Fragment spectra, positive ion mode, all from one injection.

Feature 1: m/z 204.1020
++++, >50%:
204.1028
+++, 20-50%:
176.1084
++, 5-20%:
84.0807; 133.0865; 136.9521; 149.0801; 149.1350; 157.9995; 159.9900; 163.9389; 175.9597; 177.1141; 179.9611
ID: Tentative composition C12H14NO2+. RT 98 s.

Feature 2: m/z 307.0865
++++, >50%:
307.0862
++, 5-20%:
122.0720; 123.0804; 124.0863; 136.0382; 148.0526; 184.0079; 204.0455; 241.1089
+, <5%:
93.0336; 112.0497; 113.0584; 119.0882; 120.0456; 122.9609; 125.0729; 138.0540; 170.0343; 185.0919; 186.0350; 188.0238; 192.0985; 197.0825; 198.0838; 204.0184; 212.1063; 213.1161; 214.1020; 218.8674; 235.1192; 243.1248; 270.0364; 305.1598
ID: [M+H]+ of C13H14N4O3S, probably Cc1cc(C)nc(NS(=O)(=O)c2ccc(NC=O)cc2)n1. RT 149 s.
Assigned peaks: 307.0862: C13H15N4O3S+ (precursor); 243.1248: C13H15N4O+ (loss of O2S); 241.1089: C13H13N4O+ (loss of H2O2S); 235.1192: C11H15N4O2+ (loss of C2OS); 212.1063: C12H12N4+•; 204.0455: C9H8N4S+•; 197.0825: C11H9N4+; 186.0350: C8H10O3S+•; 148.0526: C4H10N3OS+; 138.0540: C7H8NO2+; 136.0382: C7H6NO2+; 124.0863: C6H10N3+; 123.0804: C8H11O+; 112.0497: C4H6N3O+; 93.0336: C6H5O+
Possible structures for C13H14N4O3S [M+H]+ (probability): Cc1cc(C)nc(NS(=O)(=O)c2ccc(NC=O)cc2)n1 0.71; not listed 0.29

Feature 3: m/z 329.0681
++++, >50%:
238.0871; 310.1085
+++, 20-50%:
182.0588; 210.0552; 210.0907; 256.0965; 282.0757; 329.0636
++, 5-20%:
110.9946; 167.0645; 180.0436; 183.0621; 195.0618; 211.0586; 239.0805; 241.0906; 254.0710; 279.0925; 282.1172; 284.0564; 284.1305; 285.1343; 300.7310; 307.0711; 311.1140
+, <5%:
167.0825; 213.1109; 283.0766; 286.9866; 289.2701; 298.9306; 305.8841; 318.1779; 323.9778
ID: Likely formula C13H14N4O3S ([M+Na]+, ion C13H14N4NaO3S+). This ion alone may not settle the call. RT 149 s.
Assigned peaks: 329.0636: C13H14N4NaO3S+ (precursor); 256.0965: C13H12N4O2+•; 254.0710: C12H13N3NaS+ (loss of CHNO3); 213.1109: C10H14N4Na+; 211.0586: C9H8N4NaO+; 210.0907: C12H10N4+•

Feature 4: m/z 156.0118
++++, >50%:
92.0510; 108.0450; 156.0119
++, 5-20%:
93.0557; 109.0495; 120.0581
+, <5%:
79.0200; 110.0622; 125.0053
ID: Tentative composition C6H6NO2S+. A better scan would help confirm this. RT 151 s.

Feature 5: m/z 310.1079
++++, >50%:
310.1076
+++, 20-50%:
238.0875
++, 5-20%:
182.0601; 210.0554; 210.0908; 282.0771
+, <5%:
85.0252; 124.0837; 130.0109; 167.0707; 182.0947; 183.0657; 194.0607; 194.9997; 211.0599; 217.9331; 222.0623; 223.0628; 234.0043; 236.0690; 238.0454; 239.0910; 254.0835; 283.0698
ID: Tentative composition C18H16NO4+. RT 155 s.
Assigned peaks: 310.1076: C18H16NO4+ (precursor); 282.0771: C16H12NO4+ (loss of C2H4); 236.0690: C15H10NO2+ (loss of C3H6O2); 210.0908: C14H12NO+; 210.0554: C13H8NO2+; 194.0607: C13H8NO+; 182.0601: C12H8NO+

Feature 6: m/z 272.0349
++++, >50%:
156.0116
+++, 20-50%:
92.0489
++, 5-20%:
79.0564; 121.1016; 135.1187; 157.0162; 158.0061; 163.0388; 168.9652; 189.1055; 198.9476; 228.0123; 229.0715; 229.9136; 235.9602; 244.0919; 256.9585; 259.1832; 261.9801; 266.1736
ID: By mass alone: 92.0489 C6H6N+. RT 160 s.

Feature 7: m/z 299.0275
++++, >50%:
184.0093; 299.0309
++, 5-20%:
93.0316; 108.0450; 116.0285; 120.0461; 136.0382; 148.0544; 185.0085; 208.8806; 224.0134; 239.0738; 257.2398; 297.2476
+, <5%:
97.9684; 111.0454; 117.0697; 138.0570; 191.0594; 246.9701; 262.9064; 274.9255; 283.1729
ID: By mass alone: 108.0450 C6H6NO+. RT 162 s.

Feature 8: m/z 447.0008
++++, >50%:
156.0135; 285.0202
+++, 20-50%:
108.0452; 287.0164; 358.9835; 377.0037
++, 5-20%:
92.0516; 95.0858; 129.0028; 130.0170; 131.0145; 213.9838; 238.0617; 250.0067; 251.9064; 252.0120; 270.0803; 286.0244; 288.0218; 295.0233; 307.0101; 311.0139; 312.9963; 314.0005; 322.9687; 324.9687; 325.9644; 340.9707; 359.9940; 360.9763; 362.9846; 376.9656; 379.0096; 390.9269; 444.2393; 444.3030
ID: By mass alone: 108.0452 C6H6NO+, 95.0858 C7H11+. RT 167 s.

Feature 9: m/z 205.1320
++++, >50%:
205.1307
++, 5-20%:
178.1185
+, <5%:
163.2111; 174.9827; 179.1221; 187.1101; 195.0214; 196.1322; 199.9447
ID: Tentative composition C10H18N2NaO+. A better scan would help confirm this. RT 196 s.

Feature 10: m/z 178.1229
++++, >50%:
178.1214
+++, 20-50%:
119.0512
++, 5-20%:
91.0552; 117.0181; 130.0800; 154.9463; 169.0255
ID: Tentative composition C11H16NO+. RT 196 s.

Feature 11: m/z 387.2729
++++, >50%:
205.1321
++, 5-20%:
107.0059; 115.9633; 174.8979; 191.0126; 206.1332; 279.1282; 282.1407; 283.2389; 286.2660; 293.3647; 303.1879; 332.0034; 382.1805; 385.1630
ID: Tentative composition C20H36N4NaO2+. A better scan would help confirm this. RT 199 s.
Assigned peaks: 205.1321: C12H17N2O+

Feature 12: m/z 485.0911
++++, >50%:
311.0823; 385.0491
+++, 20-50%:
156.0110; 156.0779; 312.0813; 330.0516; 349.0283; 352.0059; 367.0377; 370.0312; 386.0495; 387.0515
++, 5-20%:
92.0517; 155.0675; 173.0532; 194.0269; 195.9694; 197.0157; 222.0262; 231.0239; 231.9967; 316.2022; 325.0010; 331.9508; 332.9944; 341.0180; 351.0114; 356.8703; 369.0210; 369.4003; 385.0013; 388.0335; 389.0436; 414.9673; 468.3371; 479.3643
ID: Tentative formulas, best first: C14H22N4O13P+, score 0.23. RT 209 s.

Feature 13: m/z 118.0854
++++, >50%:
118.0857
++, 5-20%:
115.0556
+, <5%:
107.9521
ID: Tentative composition C5H12NO2+. A better scan would help confirm this. RT 220 s.

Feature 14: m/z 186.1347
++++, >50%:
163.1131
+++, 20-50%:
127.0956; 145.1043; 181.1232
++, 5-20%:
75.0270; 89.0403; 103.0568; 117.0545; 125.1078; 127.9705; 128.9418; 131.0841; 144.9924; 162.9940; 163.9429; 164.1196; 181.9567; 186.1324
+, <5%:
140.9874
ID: Unknown. RT 227 s.

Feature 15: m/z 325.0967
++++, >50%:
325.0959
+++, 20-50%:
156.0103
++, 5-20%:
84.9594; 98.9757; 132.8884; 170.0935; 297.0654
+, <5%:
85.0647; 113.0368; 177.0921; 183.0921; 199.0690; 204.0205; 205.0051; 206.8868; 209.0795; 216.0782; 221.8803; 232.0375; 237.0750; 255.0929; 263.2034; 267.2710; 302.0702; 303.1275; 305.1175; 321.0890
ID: Likely formula C13H16N4O4S ([M+H]+, ion C13H17N4O4S+). A better scan would help confirm this. RT 231 s.
Assigned peaks: 325.0959: C13H17N4O4S+ (precursor); 297.0654: C11H13N4O4S+ (loss of C2H4); 237.0750: C13H9N4O+ (loss of H8O3S); 232.0375: C7H10N3O4S+ (loss of C6H7N); 209.0795: C11H13O4+; 205.0051: C9H5N2O2S+; 204.0205: C6H8N2O4S+•; 183.0921: C12H11N2+; 156.0103: C6H6NO2S+; 85.0647: C5H9O+
Possible structures for C13H16N4O4S [M+H]+ (probability): CCOCn1ccc(NS(=O)(=O)c2ccc(N)cc2)nc1=O 0.13; CCOc1ncnc(NS(=O)(=O)c2ccc(N)cc2)c1OC 0.03; not listed 0.84

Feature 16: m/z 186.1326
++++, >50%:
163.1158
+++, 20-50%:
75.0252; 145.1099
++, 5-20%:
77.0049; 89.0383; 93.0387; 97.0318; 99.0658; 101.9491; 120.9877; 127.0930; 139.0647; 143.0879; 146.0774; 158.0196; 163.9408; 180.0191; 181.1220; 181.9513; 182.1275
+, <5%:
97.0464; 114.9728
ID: By mass alone: 99.0658 C3H7N4+. RT 235 s.

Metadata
Study organism: Homo sapiens
Acquired on: maXis
Study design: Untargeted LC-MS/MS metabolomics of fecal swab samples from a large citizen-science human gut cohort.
Study: AmericanGut3K dataset
Keywords: Fecal
